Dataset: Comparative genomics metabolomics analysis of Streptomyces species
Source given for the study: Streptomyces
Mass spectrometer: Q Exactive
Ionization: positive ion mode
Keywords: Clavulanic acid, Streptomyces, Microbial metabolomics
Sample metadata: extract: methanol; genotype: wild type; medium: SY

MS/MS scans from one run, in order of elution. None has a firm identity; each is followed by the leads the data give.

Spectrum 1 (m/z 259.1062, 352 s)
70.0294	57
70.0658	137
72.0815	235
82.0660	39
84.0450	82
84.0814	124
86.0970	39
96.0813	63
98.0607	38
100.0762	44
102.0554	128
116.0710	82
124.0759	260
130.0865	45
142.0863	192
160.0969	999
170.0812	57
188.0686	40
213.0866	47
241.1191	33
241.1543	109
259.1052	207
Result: Low-mass fragments fit 170.0812 C8H12NO3+, 142.0863 C7H12NO2+, 124.0759 C7H10NO+, 116.0710 C5H10NO2+, 102.0554 C4H8NO2+, 96.0813 C6H10N+, 84.0814 C5H10N+, 84.0450 C4H6NO+. No confident formula. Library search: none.

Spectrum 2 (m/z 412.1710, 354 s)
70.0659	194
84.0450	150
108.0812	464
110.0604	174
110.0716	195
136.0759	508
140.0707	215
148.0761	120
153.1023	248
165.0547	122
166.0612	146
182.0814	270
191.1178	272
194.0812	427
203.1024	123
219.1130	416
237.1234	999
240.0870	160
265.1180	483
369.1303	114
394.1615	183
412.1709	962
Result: C18H26N3O8+; most likely C18H25N3O8 as [M+H]+. No structure assigned. This scan alone may not settle the call.
Peak assignments: 412.1709 C18H26N3O8+ (precursor) | 394.1615 C18H24N3O7+ (loss of H2O) | 369.1303 C16H21N2O8+ (loss of C2H5N) | 265.1180 C13H17N2O4+ | 240.0870 C11H14NO5+ | 237.1234 C12H17N2O3+ | 219.1130 C12H15N2O2+ | 203.1024 C8H15N2O4+ | 194.0812 C10H12NO3+ | 191.1178 C11H15N2O+ | 182.0814 C9H12NO3+ | 166.0612 C7H8N3O2+ | 165.0547 C9H9O3+ | 153.1023 C8H13N2O+ | 148.0761 C9H10NO+ | 140.0707 C7H10NO2+ | 136.0759 C8H10NO+ | 110.0716 C5H8N3+ | 110.0604 C6H8NO+ | 108.0812 C7H10N+ | 84.0450 C4H6NO+ | 70.0659 C4H8N+
Chance of each structure for C18H25N3O8 [M+H]+: Thr-Glu-Tyr, CC(O)C(N)C(=O)NC(CCC(=O)O)C(=O)NC(Cc1ccc(O)cc1)C(=O)O 0.32 | Glu-Thr-Tyr, CC(O)C(NC(=O)C(N)CCC(=O)O)C(=O)NC(Cc1ccc(O)cc1)C(=O)O 0.03 | other 0.65

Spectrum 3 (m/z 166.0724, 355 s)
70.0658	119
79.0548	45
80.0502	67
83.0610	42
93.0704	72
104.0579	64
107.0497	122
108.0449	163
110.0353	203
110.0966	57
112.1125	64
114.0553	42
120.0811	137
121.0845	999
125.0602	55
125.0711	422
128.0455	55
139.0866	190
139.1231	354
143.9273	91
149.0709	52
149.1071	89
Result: Ion formula probably C6H8N5O+. This scan alone may not settle the call. Some main peaks are unassigned, so the spectrum may be mixed.

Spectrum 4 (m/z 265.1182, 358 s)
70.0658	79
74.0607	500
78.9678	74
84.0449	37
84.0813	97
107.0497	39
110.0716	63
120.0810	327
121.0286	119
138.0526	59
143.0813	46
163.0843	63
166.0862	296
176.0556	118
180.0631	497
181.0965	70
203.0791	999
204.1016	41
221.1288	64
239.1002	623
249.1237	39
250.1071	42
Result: C13H17N2O4+; most likely C13H16N2O4 as [M+H]+. No structure assigned. Some main peaks are unassigned, so the spectrum may be mixed.

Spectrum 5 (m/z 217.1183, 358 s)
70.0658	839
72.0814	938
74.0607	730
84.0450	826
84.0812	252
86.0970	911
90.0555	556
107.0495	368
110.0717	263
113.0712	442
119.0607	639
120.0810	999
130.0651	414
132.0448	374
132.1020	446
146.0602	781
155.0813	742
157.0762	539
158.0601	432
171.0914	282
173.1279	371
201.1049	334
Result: C9H17N2O4+; most likely C9H16N2O4 as [M+H]+. No structure assigned. Likely class: Carboxylic acids and derivatives.
Peak assignments: 173.1279 C8H17N2O2+ (loss of CO2) | 155.0813 C7H11N2O2+ (loss of C2H6O2) | 146.0602 C9H8NO+ (loss of H9NO3) | 132.1020 C6H14NO2+ (loss of C3H3NO2) | 132.0448 C8H6NO+ (loss of CH11NO3) | 120.0810 C8H10N+ (loss of CH7NO4) | 119.0607 C7H7N2+ (loss of C2H10O4) | 113.0712 C5H9N2O+ | 107.0495 C7H7O+ | 90.0555 C3H8NO2+ | 86.0970 C5H12N+ | 84.0812 C5H10N+ | 84.0450 C4H6NO+ | 74.0607 C3H8NO+ | 72.0814 C4H10N+ | 70.0658 C4H8N+
Chance of each structure for C9H16N2O4 [M+H]+: CC(NC(=O)C(NC=O)C(C)C)C(=O)O (in silico) 0.07 | prolylthreonine, CC(O)C(NC(=O)C1CCCN1)C(=O)O 0.05 | other 0.88

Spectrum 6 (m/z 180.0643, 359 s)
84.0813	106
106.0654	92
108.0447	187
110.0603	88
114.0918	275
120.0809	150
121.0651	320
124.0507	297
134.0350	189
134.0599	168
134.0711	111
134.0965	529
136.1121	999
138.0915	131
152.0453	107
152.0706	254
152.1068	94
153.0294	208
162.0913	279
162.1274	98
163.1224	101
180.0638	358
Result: Precursor loses CO to 152.0706, CH2O2 to 134.0599. Low-mass fragments fit 152.0706 C8H10NO2+, 152.0453 C6H6N3O2+, 134.0711 C7H8N3+, 134.0599 C8H8NO+, 124.0507 C5H6N3O+, 121.0651 C8H9O+, 120.0809 C8H10N+, 110.0603 C6H8NO+, 108.0447 C6H6NO+, 106.0654 C7H8N+, 84.0813 C5H10N+. No confident formula. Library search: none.

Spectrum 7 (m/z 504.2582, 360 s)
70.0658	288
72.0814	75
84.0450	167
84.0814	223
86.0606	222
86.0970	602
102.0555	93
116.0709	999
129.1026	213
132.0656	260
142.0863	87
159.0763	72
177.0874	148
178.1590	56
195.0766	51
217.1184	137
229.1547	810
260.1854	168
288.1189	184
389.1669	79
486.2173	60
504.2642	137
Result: Low-mass fragments fit 159.0763 C6H11N2O3+, 142.0863 C7H12NO2+, 132.0656 C5H10NO3+, 129.1026 C6H13N2O+, 116.0709 C5H10NO2+, 102.0555 C4H8NO2+, 86.0970 C5H12N+, 86.0606 C4H8NO+, 84.0814 C5H10N+, 84.0450 C4H6NO+. No confident formula. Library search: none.

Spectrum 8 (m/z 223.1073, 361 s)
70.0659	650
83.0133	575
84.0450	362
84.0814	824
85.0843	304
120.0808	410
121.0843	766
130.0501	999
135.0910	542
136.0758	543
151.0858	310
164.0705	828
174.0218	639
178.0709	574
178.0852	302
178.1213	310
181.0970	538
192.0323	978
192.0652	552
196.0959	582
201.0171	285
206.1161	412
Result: Precursor loses HCN to 196.0959, CH5N to 192.0652, C2H2O to 181.0970, CH3NO to 178.0852. Low-mass fragments fit 136.0758 C8H10NO+, 130.0501 C5H8NO3+, 120.0808 C8H10N+, 84.0814 C5H10N+, 84.0450 C4H6NO+, 83.0133 C4H3O2+. No confident formula. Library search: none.

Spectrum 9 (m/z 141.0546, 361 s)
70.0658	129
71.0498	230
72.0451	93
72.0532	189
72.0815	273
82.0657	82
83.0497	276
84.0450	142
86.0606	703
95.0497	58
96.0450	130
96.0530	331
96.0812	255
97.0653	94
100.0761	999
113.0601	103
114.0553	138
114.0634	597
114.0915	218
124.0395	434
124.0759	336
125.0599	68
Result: Precursor loses CO to 113.0601. Low-mass fragments fit 125.0599 C7H9O2+, 113.0601 C6H9O2+, 97.0653 C6H9O+, 96.0450 C5H6NO+, 95.0497 C6H7O+, 84.0450 C4H6NO+, 83.0497 C5H7O+. No confident formula. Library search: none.

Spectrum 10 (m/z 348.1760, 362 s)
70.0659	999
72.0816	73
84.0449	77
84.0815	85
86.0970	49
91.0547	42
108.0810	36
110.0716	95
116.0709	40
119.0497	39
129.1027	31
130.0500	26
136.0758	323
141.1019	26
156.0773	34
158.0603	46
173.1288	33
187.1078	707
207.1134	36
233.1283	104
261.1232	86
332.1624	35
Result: Ion formula probably C14H26N3O7+.
Peak assignments: 233.1283 C13H17N2O2+ | 187.1078 C8H15N2O3+ | 158.0603 C10H8NO+ | 136.0758 C8H10NO+ | 110.0716 C5H8N3+ | 91.0547 C7H7+ | 86.0970 C5H12N+ | 84.0815 C5H10N+ | 84.0449 C4H6NO+ | 72.0816 C4H10N+ | 70.0659 C4H8N+

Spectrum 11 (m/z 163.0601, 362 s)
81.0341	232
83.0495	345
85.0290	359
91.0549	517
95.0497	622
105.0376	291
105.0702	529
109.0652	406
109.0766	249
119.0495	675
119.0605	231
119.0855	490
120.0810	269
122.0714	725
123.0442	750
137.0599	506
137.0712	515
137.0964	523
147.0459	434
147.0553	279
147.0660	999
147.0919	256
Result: Low-mass fragments fit 119.0605 C7H7N2+, 109.0652 C7H9O+, 95.0497 C6H7O+, 91.0549 C7H7+, 85.0290 C4H5O2+, 83.0495 C5H7O+. No confident formula. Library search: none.

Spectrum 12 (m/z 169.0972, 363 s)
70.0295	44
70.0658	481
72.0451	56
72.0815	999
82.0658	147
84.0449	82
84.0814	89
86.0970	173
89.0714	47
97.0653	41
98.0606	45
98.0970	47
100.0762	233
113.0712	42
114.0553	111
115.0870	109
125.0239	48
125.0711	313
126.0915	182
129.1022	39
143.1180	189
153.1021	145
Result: C8H13N2O2+; most likely C8H12N2O2 as [M+H]+. No structure assigned.
Peak assignments: 126.0915 C7H12NO+ (loss of HNCO) | 125.0711 C6H9N2O+ (loss of C2H4O) | 115.0870 C5H11N2O+ (loss of C3H2O) | 114.0553 C5H8NO2+ (loss of C3H5N) | 113.0712 C5H9N2O+ (loss of C3H4O) | 100.0762 C5H10NO+ (loss of C3H3NO) | 98.0970 C6H12N+ (loss of C2HNO2) | 98.0606 C5H8NO+ (loss of C3H5NO) | 97.0653 C6H9O+ (loss of C2H4N2O) | 89.0714 C3H9N2O+ (loss of C5H4O) | 86.0970 C5H12N+ (loss of C3HNO2) | 84.0814 C5H10N+ (loss of C3H3NO2) | 84.0449 C4H6NO+ (loss of C4H7NO) | 82.0658 C5H8N+ (loss of C3H5NO2) | 72.0815 C4H10N+ (loss of C4H3NO2) | 72.0451 C3H6NO+ (loss of C5H7NO) | 70.0658 C4H8N+ (loss of C4H5NO2) | 70.0295 C3H4NO+ (loss of C5H9NO)
Chance of each structure for C8H12N2O2 [M+H]+: N-prop-2-enoylpyrrolidine-2-carboxamide, C=CC(=O)NC(=O)C1CCCN1 0.09 | Cyclo(-Ala-Pro), CC1N=C(O)C2CCCN2C1=O 0.05 | other 0.86

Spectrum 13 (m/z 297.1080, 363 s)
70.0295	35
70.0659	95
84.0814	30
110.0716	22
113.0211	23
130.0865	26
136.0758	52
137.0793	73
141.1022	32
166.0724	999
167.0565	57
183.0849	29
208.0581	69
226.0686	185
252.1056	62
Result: The ion is C13H17N2O6+. This scan alone may not settle the call.

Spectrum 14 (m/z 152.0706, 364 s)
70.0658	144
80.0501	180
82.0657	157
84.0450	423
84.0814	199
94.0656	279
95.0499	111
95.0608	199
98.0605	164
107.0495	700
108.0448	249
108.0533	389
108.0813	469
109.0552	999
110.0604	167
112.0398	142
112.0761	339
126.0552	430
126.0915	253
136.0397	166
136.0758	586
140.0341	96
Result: The ion is C8H10NO2+.
Peak assignments: 136.0397 C7H6NO2+ (loss of CH4) | 126.0552 C6H8NO2+ (loss of C2H2) | 112.0398 C5H6NO2+ (loss of C3H4) | 108.0813 C7H10N+ (loss of CO2) | 108.0448 C6H6NO+ (loss of C2H4O) | 107.0495 C7H7O+ (loss of CH3NO) | 98.0605 C5H8NO+ (loss of C3H2O) | 95.0499 C6H7O+ (loss of C2H3NO) | 94.0656 C6H8N+ (loss of C2H2O2) | 84.0450 C4H6NO+ (loss of C4H4O) | 82.0657 C5H8N+ (loss of C3H2O2) | 80.0501 C5H6N+ (loss of C3H4O2) | 70.0658 C4H8N+ (loss of C4H2O2)

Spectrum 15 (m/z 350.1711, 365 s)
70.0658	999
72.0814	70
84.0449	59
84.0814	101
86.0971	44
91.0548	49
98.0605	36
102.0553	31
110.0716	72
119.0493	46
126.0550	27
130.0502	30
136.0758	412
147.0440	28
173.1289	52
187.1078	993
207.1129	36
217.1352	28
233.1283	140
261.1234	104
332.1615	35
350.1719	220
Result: [M+H]+ of C17H23N3O5; a weak lead is Tyr-Pro-Ala, CC(NC(=O)C1CCCN1C(=O)C(N)Cc1ccc(O)cc1)C(=O)O or something close to it.
Peak assignments: 350.1719 C17H24N3O5+ (precursor) | 261.1234 C14H17N2O3+ (loss of C3H7NO2) | 233.1283 C13H17N2O2+ | 187.1078 C8H15N2O3+ | 173.1289 C8H17N2O2+ | 136.0758 C8H10NO+ | 119.0493 C8H7O+ | 110.0716 C5H8N3+ | 91.0548 C7H7+ | 86.0971 C5H12N+ | 84.0814 C5H10N+ | 84.0449 C4H6NO+ | 72.0814 C4H10N+ | 70.0658 C4H8N+
Chance of each structure for C17H23N3O5 [M+H]+: Tyr-Pro-Ala, CC(NC(=O)C1CCCN1C(=O)C(N)Cc1ccc(O)cc1)C(=O)O 0.63 | other 0.37

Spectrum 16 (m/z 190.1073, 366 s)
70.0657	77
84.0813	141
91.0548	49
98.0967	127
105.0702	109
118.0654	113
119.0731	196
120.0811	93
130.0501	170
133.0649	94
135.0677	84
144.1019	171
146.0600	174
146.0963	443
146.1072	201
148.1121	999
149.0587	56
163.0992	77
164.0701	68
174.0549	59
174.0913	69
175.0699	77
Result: Ion formula probably C8H16NO4+. Some main peaks are unassigned, so the spectrum may be mixed.

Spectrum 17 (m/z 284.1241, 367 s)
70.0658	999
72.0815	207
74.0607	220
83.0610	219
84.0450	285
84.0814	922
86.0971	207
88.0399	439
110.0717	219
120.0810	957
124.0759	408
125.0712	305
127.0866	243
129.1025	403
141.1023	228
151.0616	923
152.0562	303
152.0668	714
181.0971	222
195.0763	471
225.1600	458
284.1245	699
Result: C12H18N3O5+; most likely C12H17N3O5 as [M+H]+. No structure assigned.
Peak assignments: 284.1245 C12H18N3O5+ (precursor) | 195.0763 C9H11N2O3+ (loss of C3H7NO2) | 181.0971 C9H13N2O2+ | 152.0668 C3H10N3O4+ | 152.0562 C4H10NO5+ | 141.1023 C7H13N2O+ | 129.1025 C6H13N2O+ | 127.0866 C6H11N2O+ | 125.0712 C6H9N2O+ | 124.0759 C7H10NO+ | 120.0810 C8H10N+ | 110.0717 C5H8N3+ | 88.0399 C3H6NO2+ | 86.0971 C5H12N+ | 84.0814 C5H10N+ | 84.0450 C4H6NO+ | 83.0610 C4H7N2+ | 74.0607 C3H8NO+ | 72.0815 C4H10N+ | 70.0658 C4H8N+
Chance of each structure for C12H17N3O5 [M+H]+: Cyclopetide 2, O=C(O)CCC1N=C(O)C2CCCN2C(=O)CN=C1O 0.42 | other 0.58

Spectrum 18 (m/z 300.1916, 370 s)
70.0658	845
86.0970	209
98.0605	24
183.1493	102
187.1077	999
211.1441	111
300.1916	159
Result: C14H26N3O4+; most likely C14H25N3O4 as [M+H]+. No structure assigned. Likely class: Carboxylic acids and derivatives.
Peak assignments: 300.1916 C14H26N3O4+ (precursor) | 211.1441 C11H19N2O2+ (loss of C3H7NO2) | 187.1077 C8H15N2O3+ | 183.1493 C10H19N2O+ | 86.0970 C5H12N+ | 70.0658 C4H8N+
Chance of each structure for C14H25N3O4 [M+H]+: Ile-Pro-Ala, CCC(C)C(N)C(=O)N1CCCC1C(=O)NC(C)C(=O)O 0.16 | Leu-Pro-Ala, CC(C)CC(N)C(=O)N1CCCC1C(=O)NC(C)C(=O)O 0.11 | other 0.73

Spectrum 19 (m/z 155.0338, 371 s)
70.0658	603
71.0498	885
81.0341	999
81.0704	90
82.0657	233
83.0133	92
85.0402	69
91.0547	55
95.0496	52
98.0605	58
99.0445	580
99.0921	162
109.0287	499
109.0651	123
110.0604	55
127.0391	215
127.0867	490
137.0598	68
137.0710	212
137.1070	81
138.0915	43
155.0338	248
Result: Precursor loses CO to 127.0391, CH2O2 to 109.0287, C2H2O3 to 81.0341. Low-mass fragments fit 127.0391 C6H7O3+, 109.0287 C6H5O2+, 99.0445 C5H7O2+, 95.0496 C6H7O+, 85.0402 C3H5N2O+, 83.0133 C4H3O2+, 81.0341 C5H5O+. No confident formula. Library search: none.

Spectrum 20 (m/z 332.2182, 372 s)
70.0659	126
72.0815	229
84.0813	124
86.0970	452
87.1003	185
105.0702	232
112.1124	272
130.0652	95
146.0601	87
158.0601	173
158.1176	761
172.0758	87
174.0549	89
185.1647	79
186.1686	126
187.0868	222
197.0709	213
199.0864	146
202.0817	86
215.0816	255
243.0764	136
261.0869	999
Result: C15H30N3O5+; most likely C15H29N3O5 as [M+H]+. No structure assigned. This scan alone may not settle the call.
Peak assignments: 202.0817 C7H12N3O4+ | 185.1647 C10H21N2O+ | 174.0549 C10H8NO2+ | 172.0758 C11H10NO+ | 158.1176 C8H16NO2+ | 158.0601 C10H8NO+ | 146.0601 C9H8NO+ | 130.0652 C9H8N+ | 112.1124 C7H14N+ | 105.0702 C8H9+ | 86.0970 C5H12N+ | 84.0813 C5H10N+ | 72.0815 C4H10N+ | 70.0659 C4H8N+

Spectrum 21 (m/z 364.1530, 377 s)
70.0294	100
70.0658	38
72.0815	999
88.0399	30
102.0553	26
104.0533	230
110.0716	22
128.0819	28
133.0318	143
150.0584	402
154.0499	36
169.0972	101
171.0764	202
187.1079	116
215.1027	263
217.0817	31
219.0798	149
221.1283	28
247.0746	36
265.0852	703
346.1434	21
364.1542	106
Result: [M+H]+ of C14H25N3O6S; a weak lead is Val-Asp-Met, CSCCC(NC(=O)C(CC(=O)O)NC(=O)C(N)C(C)C)C(=O)O or something close to it. Likely class: Carboxylic acids and derivatives.
Peak assignments: 364.1542 C14H26N3O6S+ (precursor) | 265.0852 C9H17N2O5S+ (loss of C5H9NO) | 219.0798 C8H15N2O3S+ | 215.1027 C9H15N2O4+ | 187.1079 C8H15N2O3+ | 171.0764 C7H11N2O3+ | 169.0972 C8H13N2O2+ | 150.0584 C5H12NO2S+ | 133.0318 C5H9O2S+ | 104.0533 C4H10NS+ | 72.0815 C4H10N+ | 70.0294 C3H4NO+
Chance of each structure for C14H25N3O6S [M+H]+: Val-Asp-Met, CSCCC(NC(=O)C(CC(=O)O)NC(=O)C(N)C(C)C)C(=O)O 0.28 | CSCCC(NC(=O)CC(NC(=O)C(N)C(C)C)C(=O)O)C(=O)O (in silico) 0.14 | other 0.58

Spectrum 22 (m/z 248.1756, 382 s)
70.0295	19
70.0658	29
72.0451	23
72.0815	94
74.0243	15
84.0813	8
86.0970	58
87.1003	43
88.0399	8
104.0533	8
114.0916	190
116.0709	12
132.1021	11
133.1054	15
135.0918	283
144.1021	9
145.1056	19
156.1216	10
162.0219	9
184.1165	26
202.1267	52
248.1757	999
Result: Ion formula probably C14H22N3O+.
Peak assignments: 248.1757 C14H22N3O+ (precursor) | 135.0918 C8H11N2+ | 114.0916 C6H12NO+ | 86.0970 C5H12N+ | 72.0815 C4H10N+ | 72.0451 C3H6NO+ | 70.0658 C4H8N+ | 70.0295 C3H4NO+
